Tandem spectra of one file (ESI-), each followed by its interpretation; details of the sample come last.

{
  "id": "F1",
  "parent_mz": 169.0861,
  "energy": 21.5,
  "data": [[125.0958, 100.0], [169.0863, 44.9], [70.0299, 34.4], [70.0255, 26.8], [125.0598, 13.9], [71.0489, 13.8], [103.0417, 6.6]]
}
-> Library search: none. No confident formula. Losses from the precursor: CO2 to 125.0958. Observed at 39.8 min.

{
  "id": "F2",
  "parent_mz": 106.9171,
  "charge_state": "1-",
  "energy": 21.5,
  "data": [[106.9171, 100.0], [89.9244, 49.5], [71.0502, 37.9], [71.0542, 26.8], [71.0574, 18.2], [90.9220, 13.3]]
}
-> Likely inorganic or metal-containing ion. This scan alone may not settle the call. Observed at 39.8 min.

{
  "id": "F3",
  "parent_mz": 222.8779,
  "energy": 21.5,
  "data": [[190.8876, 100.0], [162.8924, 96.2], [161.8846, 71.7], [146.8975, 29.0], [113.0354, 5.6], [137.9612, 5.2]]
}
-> Likely inorganic or metal-containing ion. Observed at 39.8 min.

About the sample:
Organism or sample type: Solanum lycopersicum
MS platform: Thermo Q Exactive Plus Orbitrap
Study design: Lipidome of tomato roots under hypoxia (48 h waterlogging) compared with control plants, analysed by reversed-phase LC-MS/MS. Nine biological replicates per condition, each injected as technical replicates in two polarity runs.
Sample metadata: treatment: control (no waterlogging); strain: Moneymaker; extract: isopropanol/chloroform/methanol lipid extraction; method: C30 reversed phase, negative mode; material: roots
Study: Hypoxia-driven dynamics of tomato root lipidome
